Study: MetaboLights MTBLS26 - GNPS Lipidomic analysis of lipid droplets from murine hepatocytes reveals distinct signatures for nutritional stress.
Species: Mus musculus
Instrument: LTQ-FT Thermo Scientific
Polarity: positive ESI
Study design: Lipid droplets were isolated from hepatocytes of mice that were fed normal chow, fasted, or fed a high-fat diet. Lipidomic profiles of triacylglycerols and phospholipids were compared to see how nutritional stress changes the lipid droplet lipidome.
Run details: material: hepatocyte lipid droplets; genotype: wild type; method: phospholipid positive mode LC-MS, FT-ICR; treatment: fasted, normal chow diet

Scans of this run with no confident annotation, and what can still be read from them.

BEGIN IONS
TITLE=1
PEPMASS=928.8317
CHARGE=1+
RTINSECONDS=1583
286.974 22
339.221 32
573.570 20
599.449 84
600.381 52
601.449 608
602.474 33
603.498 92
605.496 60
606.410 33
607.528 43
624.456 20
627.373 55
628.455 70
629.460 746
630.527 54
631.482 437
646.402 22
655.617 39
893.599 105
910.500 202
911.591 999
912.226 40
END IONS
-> Best ion formula, uncertain: C59H110NO6+. Much of the strong signal is not assigned to this ion.

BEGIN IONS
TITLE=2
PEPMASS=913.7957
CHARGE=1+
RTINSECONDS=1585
264.142 86 C11H22NO6+
314.324 91
497.413 66
529.595 78
545.499 160 C35H65N2O2+
555.666 163
557.491 231
576.590 89
599.415 243
600.549 297
601.523 904 C39H69O4+
603.672 448
613.626 135
614.507 85
615.354 223
618.692 76 C43H88N+
627.564 422 C37H75N2O5+
628.384 609
629.465 965
630.692 415 C44H88N+
631.486 999
657.556 378 C41H73N2O4+
783.675 96
856.820 122
867.642 184
894.678 155
895.705 921
896.860 835
END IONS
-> Best ion formula, uncertain: C57H105N2O6+. This ion alone may not settle the call. Estimated probability 0.63.

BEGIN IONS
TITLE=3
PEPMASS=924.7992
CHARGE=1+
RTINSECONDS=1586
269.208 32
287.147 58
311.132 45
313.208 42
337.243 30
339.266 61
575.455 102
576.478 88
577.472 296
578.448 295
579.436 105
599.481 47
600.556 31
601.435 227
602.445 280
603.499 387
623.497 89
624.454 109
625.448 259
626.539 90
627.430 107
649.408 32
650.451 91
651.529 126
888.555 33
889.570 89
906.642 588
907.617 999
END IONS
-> Best ion formula, uncertain: C59H106NO6+. Much of the strong signal is not assigned to this ion.

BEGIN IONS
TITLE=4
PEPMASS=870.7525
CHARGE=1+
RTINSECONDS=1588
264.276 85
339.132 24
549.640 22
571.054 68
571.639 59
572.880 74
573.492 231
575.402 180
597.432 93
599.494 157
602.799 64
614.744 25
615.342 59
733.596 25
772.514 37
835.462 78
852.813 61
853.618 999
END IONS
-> Best ion formula, uncertain: C55H100NO6+. Much of the strong signal is not assigned to this ion.

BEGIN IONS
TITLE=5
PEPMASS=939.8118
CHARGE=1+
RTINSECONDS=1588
375.445 78
423.689 40
527.545 273
543.582 41 C39H75+
546.771 38
567.728 87
572.822 83
573.590 52
575.605 213
577.617 146
583.474 120
585.394 152
601.568 999
603.661 274 C41H83N2+
611.905 97
629.634 437 C42H81N2O+
631.502 37
635.595 42 C41H79O4+
645.598 39
657.711 160
658.869 40
659.419 754
685.565 742
687.511 43
895.135 57
895.703 189
923.688 409
924.745 252
END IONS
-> Best ion formula, uncertain: C59H107N2O6+. This ion alone may not settle the call. Estimated probability 0.67.

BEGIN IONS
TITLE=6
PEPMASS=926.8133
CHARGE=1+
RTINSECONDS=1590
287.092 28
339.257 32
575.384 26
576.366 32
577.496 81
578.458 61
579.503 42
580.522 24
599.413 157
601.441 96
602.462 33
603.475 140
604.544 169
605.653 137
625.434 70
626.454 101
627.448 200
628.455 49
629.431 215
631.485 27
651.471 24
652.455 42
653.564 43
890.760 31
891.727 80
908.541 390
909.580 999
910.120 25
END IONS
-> Best ion formula, uncertain: C59H106NO6+. What was isolated is the M+2 isotope of that ion.

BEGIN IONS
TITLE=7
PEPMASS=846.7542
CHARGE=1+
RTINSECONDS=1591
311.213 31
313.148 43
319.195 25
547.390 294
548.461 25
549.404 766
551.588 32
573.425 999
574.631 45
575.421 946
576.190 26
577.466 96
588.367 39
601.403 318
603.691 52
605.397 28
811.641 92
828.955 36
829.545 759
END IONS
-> Best ion formula, uncertain: C53H100NO6+. This scan alone may not settle the call. Much of the strong signal is not assigned to this ion.

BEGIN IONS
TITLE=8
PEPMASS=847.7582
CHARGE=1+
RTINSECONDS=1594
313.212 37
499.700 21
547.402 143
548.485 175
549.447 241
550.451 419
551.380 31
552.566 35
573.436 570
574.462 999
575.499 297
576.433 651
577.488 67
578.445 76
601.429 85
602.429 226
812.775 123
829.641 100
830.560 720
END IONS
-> Best ion formula, uncertain: C53H100NO6+. What was isolated is the M+1 isotope of that ion. Estimated probability 0.57.

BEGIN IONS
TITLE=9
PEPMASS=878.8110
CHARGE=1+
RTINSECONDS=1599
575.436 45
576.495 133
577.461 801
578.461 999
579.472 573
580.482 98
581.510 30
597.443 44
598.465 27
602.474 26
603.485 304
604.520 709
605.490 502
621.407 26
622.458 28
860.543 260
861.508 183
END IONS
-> Best ion formula, uncertain: C55H108NO6+. This scan alone may not settle the call. Much of the strong signal is not assigned to this ion.

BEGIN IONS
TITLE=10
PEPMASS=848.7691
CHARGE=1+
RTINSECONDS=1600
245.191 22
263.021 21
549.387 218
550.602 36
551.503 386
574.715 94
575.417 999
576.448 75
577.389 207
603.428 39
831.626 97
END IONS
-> Best ion formula, uncertain: C53H102NO6+. Much of the strong signal is not assigned to this ion.

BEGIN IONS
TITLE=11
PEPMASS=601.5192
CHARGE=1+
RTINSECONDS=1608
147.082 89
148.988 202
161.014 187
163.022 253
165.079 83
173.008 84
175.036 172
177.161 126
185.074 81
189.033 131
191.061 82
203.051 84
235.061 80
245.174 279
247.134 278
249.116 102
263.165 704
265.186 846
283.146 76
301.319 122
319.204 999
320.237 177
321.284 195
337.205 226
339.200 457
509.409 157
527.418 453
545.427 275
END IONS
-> Best ion formula, uncertain: C39H69O4+. Much of the strong signal is not assigned to this ion.

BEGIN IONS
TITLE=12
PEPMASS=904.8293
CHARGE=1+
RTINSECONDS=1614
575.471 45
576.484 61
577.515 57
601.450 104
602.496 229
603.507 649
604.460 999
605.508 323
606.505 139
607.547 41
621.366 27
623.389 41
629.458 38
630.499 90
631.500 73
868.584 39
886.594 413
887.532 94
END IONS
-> The ion is C57H110NO6+. This scan alone may not settle the call. Much of the strong signal is not assigned to this ion.

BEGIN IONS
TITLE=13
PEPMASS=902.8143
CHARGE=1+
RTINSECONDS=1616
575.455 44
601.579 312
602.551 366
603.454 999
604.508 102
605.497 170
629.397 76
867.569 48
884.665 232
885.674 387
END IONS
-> Best ion formula, uncertain: C57H108NO6+. Much of the strong signal is not assigned to this ion.

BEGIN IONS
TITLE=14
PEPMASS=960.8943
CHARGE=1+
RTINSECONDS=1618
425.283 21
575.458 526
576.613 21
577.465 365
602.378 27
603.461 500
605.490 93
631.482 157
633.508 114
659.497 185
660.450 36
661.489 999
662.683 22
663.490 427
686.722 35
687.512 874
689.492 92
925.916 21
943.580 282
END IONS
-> Best ion formula, uncertain: C61H118NO6+. This scan alone may not settle the call. Much of the strong signal is not assigned to this ion.

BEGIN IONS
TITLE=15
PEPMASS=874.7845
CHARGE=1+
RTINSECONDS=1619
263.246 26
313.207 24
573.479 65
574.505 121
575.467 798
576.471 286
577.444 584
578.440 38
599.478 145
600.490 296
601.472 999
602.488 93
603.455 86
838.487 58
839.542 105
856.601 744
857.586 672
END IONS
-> Best ion formula, uncertain: C55H104NO6+. This scan alone may not settle the call. Much of the strong signal is not assigned to this ion.

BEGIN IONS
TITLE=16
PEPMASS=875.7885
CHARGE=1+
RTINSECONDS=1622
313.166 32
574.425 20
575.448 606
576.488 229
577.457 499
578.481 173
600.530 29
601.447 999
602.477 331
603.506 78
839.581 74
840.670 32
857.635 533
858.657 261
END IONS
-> Best ion formula, uncertain: C55H104NO6+. What was isolated is the M+1 isotope of that ion.

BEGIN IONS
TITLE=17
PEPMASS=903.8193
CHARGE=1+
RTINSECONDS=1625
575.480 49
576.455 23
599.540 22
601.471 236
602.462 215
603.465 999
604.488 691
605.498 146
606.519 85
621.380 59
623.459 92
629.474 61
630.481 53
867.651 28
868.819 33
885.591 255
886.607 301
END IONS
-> Best ion formula, uncertain: C57H108NO6+. What was isolated is the M+1 isotope of that ion.

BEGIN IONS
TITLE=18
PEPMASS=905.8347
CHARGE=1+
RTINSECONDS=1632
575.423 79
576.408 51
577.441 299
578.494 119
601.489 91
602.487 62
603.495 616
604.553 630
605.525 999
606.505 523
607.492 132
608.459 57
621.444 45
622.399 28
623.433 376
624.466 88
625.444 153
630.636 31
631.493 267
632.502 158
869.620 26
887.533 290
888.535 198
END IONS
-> Best ion formula, uncertain: C57H110NO6+. What was isolated is the M+1 isotope of that ion.

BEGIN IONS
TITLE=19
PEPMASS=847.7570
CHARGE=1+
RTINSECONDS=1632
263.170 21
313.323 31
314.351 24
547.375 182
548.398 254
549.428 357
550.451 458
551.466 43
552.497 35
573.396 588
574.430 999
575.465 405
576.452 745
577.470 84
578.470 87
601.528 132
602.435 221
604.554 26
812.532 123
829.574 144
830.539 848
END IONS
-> Best ion formula, uncertain: C53H100NO6+. What was isolated is the M+1 isotope of that ion.
